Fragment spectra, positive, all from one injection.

spec = Spectrum(spectrum_id=1, parent_mz=434.2389, charge_state="1+", mass=[83.0493, 85.0285, 89.0598, 99.0441, 101.0598, 109.0285, 111.0441, 127.0390, 129.0547, 145.0496, 147.0652, 183.1017, 199.0966, 201.1122, 217.1073, 309.1335, 327.1441, 345.1546], height=[2, 7, 2, 13, 13, 3, 20, 14, 17, 100, 11, 3, 44, 18, 24, 13, 11, 14], assignment=["", "C4H5O2+", "", "C5H7O2+", "C5H9O2+", "", "C6H7O2+", "C6H7O3+", "", "C6H9O4+", "C6H11O4+", "", "C10H15O4+", "C10H17O4+", "C10H17O5+", "", "", "C16H25O8+ (C4H11NO lost)"])
Annotation: Ion C20H36NO9+, likely [M+NH4]+ of C20H32O9; structure open. Eluted at 7.3 min.

spec = Spectrum(spectrum_id=2, parent_mz=466.2289, charge_state="1+", mass=[87.0442, 99.0441, 101.0598, 103.0754, 105.0547, 111.0441, 129.0547, 145.0497, 147.0653, 155.0704, 159.0654, 173.0811, 191.0915, 201.1123, 217.1072, 259.1178, 277.1284, 345.1548], height=[68, 24, 27, 16, 13, 33, 33, 59, 29, 100, 14, 32, 19, 19, 19, 37, 16, 24], assignment=["C4H7O2+", "C5H7O2+", "C5H9O2+", "C5H11O2+", "C4H9O3+", "C6H7O2+", "", "C6H9O4+", "C6H11O4+", "C8H11O3+", "C7H11O4+", "C8H13O4+", "C8H15O5+", "C10H17O4+", "C10H17O5+", "C12H19O6+", "C12H21O7+", "C16H25O8+"])
Annotation: [M+NH4]+ of C20H32O11; a weak lead is CC(O)CC(=O)OC(C)CC(=O)OC(C)CC(=O)OC(C)CC(=O)OC(C)CC(=O)O or something close to it. Eluted at 7.4 min.
Ranked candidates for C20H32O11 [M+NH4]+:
  CC(O)CC(=O)OC(C)CC(=O)OC(C)CC(=O)OC(C)CC(=O)OC(C)CC(=O)O, p=0.27
  something else, p=0.73

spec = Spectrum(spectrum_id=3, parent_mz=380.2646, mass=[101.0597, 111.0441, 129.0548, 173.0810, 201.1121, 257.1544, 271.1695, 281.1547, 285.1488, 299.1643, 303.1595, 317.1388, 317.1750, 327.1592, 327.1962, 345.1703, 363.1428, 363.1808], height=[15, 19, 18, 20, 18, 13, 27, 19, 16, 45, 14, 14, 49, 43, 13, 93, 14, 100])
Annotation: Composition C18H38NO7+; not identified further. A better scan would help confirm this. Some main peaks are unassigned, so the spectrum may be mixed. Eluted at 7.4 min.

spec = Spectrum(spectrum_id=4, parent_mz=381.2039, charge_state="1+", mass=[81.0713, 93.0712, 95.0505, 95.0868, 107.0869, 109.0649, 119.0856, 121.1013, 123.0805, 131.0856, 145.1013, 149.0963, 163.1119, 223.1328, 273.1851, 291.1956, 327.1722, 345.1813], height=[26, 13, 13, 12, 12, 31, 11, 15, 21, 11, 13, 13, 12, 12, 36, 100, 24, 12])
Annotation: Neutral losses: 3 H2O to 327.1722. Small ions: 163.1119 C11H15O+, 149.0963 C10H13O+, 145.1013 C11H13+, 131.0856 C10H11+, 123.0805 C8H11O+, 121.1013 C9H13+, 119.0856 C9H11+, 109.0649 C7H9O+. Eluted at 7.4 min.

spec = Spectrum(spectrum_id=5, parent_mz=436.2546, charge_state="1+", mass=[83.0491, 101.0596, 111.0438, 129.0544, 147.0650, 183.1014, 201.1118, 401.2166], height=[11, 37, 100, 49, 14, 11, 58, 2], assignment=["C5H7O+", "C5H9O2+", "C6H7O2+", "", "C6H11O4+", "C10H15O3+", "C10H17O4+", ""])
Annotation: Tentatively (AA-BD)2 linear, O=C(O)CCCCC(=O)OCCCCOC(=O)CCCCC(=O)OCCCCO (C20H34O9, [M+NH4]+). Eluted at 7.4 min.
Ranked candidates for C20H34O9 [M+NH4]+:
  (AA-BD)2 linear, O=C(O)CCCCC(=O)OCCCCOC(=O)CCCCC(=O)OCCCCO, p=0.62
  something else, p=0.38

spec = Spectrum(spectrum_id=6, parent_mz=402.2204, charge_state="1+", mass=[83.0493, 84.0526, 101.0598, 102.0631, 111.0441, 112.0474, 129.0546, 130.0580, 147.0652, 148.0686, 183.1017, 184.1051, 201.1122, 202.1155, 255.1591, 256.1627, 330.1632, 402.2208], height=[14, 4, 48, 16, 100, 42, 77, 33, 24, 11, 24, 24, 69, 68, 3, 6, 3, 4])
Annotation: [M+H]+ of C20H32O8, probably (AA-BD)2 cylic, O=C1CCCCC(=O)OCCCCOC(=O)CCCCC(=O)OCCCCO1. What was isolated is the M+1 isotope of that ion. Eluted at 7.4 min.

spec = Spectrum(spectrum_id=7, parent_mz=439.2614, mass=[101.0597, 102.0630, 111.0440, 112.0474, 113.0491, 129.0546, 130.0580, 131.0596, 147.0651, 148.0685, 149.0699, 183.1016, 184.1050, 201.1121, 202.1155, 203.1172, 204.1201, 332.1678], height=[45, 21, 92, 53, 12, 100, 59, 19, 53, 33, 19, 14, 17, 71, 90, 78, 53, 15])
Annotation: Small ions: 147.0651 C6H11O4+, 111.0440 C6H7O2+, 101.0597 C5H9O2+. Eluted at 7.5 min.

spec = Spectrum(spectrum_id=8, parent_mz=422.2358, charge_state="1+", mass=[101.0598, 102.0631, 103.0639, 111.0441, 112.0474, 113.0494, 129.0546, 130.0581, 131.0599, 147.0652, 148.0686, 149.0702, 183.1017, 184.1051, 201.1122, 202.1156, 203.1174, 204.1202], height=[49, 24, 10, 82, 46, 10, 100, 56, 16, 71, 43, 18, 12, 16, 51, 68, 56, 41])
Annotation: Small ions: 147.0652 C6H11O4+, 111.0441 C6H7O2+, 101.0598 C5H9O2+. Eluted at 7.5 min.

spec = Spectrum(spectrum_id=9, parent_mz=311.1488, charge_state="1+", mass=[83.0494, 101.0598, 111.0441, 129.0547, 147.0654, 147.0804, 149.0963, 175.0755, 183.1018, 193.0862, 201.1123, 221.0811], height=[10, 27, 100, 52, 20, 5, 3, 10, 18, 3, 27, 7], assignment=["C5H7O+", "C5H9O2+", "C6H7O2+", "", "C6H11O4+", "C10H11O+", "", "C11H11O2+", "C10H15O3+", "", "C10H17O4+", "C12H13O4+ (C4H10O2 lost)"])
Annotation: Ion C16H23O6+, likely [M+H]+ of C16H22O6; structure open. A better scan would help confirm this. Eluted at 7.5 min.
Ranked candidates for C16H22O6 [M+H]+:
  COC(=O)CCc1oc(CCCC(C)=O)c(C)c1C(=O)OC, p=0.12
  trimethyl 6,7-dimethylidenecyclooctane-1,1,4-tricarboxylate, C=C1CC(C(=O)OC)CCC(C(=O)OC)(C(=O)OC)CC1=C, p=0.03
  something else, p=0.85

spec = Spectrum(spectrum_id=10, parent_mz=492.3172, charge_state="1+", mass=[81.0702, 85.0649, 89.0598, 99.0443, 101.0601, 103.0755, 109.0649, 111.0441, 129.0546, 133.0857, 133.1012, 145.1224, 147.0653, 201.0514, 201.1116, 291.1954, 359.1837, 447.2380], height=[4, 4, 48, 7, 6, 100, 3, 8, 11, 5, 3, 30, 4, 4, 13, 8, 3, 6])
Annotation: Small ions: 145.1224 C8H17O2+, 133.0857 C6H13O3+, 111.0441 C6H7O2+, 103.0755 C5H11O2+, 101.0601 C5H9O2+, 99.0443 C5H7O2+, 89.0598 C4H9O2+. Eluted at 7.5 min.

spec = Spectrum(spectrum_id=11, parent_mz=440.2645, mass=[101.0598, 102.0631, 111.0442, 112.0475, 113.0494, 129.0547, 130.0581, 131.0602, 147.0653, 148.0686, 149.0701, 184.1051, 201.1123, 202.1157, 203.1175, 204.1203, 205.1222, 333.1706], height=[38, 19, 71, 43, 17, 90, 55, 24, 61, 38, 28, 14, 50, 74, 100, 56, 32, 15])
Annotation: Composition C23H38NO7+; not identified further. A better scan would help confirm this. Some main peaks are unassigned, so the spectrum may be mixed. Eluted at 7.5 min.

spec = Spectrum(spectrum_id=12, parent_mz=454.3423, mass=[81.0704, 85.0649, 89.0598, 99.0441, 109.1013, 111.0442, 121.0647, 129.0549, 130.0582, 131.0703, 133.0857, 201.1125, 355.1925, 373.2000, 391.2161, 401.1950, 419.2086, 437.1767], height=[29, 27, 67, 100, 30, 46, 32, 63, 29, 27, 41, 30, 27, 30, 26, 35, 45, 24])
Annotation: Small ions: 133.0857 C6H13O3+, 131.0703 C6H11O3+, 121.0647 C8H9O+, 111.0442 C6H7O2+, 109.1013 C8H13+, 99.0441 C5H7O2+, 89.0598 C4H9O2+, 85.0649 C5H9O+, 81.0704 C6H9+. Eluted at 7.5 min.

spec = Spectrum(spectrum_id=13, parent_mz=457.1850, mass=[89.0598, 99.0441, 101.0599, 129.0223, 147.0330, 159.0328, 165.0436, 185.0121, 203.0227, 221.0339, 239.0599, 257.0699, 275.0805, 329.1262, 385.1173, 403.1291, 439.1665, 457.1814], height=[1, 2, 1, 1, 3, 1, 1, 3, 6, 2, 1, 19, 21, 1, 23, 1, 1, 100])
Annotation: Best ion formula, uncertain: C20H34KO9+. Another ion of the same compound would help confirm this. Eluted at 7.5 min.

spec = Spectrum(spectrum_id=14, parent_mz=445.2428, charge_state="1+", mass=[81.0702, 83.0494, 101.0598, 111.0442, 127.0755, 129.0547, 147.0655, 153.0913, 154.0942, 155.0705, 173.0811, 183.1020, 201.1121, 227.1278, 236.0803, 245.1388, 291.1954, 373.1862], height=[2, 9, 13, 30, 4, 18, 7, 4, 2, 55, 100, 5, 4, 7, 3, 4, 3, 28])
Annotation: Formula candidates: C22H37O9+ (score 0.52, explains 95%). If C22H37O9+: main product ions: 373.1862 C18H29O8+, 245.1388 C12H21O5+, 227.1278 C12H19O4+, 183.1020 C10H15O3+, 173.0811 C8H13O4+, 155.0705 C8H11O3+, 153.0913 C9H13O2+, 147.0655 C6H11O4+, 127.0755 C7H11O2+, 111.0442 C6H7O2+, 101.0598 C5H9O2+, 83.0494 C5H7O+. Eluted at 7.6 min.

spec = Spectrum(spectrum_id=15, parent_mz=291.2167, charge_state="1+", mass=[81.0701, 83.0494, 97.0651, 99.0806, 101.0599, 109.0650, 111.0442, 115.0755, 119.0858, 129.0548, 145.1012, 147.0654, 157.1226, 159.1168, 201.1121, 245.1548, 273.1488, 273.1849], height=[5, 9, 3, 6, 55, 3, 70, 10, 3, 96, 3, 100, 12, 2, 6, 3, 3, 6], assignment=["C6H9+", "C5H7O+", "", "C6H11O+", "C5H9O2+", "", "C6H7O2+", "C6H11O2+", "", "", "", "C6H11O4+", "C9H17O2+", "", "", "", "", ""])
Annotation: Ion C15H31O5+, likely [M+H]+ of C15H30O5; structure open. A better scan would help confirm this. Eluted at 7.6 min.

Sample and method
Source given for the study: environmental samples
Instrument: Q Exactive
Study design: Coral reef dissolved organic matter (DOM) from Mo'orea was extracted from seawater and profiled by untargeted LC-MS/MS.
Method: Q Exactive LC-MS/MS, PPL extract
Setting: coral reef, Mo'orea
Material: seawater DOM (PPL extract)
Data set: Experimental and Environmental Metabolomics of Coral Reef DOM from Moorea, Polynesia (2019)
